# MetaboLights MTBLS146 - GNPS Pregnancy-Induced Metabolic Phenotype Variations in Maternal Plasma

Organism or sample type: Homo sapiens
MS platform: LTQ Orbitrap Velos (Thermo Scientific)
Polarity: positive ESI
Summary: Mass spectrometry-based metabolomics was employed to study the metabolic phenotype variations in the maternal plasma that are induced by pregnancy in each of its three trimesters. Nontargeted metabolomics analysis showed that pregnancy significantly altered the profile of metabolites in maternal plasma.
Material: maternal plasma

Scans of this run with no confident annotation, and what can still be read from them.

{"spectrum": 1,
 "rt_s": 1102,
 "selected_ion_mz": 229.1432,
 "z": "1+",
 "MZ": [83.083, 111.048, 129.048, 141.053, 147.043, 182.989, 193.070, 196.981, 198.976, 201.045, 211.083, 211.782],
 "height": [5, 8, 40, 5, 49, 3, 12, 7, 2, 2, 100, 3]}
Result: Tentative composition C12H21O4+. This scan alone may not settle the call. Much of the strong signal is not assigned to this ion.

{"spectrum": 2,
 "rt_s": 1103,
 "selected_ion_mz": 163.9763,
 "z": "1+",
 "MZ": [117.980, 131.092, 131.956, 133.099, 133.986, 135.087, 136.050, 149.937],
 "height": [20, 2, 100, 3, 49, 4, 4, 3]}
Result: Likely inorganic or metal-containing ion. This scan alone may not settle the call.

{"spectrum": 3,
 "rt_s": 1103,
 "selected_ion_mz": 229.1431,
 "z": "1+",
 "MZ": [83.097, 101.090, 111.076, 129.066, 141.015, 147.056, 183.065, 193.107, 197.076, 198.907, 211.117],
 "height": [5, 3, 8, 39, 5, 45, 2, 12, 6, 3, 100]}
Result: Ion formula C12H21O4+; adduct and structure open. This scan alone may not settle the call. Much of the strong signal is not assigned to this ion.

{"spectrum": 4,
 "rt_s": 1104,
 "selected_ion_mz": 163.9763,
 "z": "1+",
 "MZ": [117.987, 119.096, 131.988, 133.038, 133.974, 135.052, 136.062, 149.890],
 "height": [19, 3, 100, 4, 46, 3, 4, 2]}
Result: Likely inorganic or metal-containing ion. This scan alone may not settle the call.

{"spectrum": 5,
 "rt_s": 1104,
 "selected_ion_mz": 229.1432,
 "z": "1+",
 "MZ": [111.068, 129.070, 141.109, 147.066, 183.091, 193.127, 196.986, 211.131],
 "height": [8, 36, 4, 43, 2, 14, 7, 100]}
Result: Tentative composition C12H21O4+. This scan alone may not settle the call.
Peak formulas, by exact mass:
  129.070 C10H9+
  147.066 C6H11O4+
  211.131 C12H19O3+

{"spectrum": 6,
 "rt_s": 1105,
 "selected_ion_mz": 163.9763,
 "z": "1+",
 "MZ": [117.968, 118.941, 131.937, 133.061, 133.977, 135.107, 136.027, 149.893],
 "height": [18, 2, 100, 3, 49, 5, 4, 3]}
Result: Likely inorganic or metal-containing ion. This scan alone may not settle the call.

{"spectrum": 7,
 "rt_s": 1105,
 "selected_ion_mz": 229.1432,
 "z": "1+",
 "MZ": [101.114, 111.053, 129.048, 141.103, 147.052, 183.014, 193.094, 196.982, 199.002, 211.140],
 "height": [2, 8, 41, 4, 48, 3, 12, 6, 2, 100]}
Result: Tentative composition C12H21O4+. This scan alone may not settle the call. Much of the strong signal is not assigned to this ion.

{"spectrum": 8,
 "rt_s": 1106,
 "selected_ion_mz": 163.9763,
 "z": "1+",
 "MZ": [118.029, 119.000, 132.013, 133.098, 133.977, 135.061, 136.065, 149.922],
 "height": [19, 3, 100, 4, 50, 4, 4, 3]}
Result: Likely inorganic or metal-containing ion. This scan alone may not settle the call.
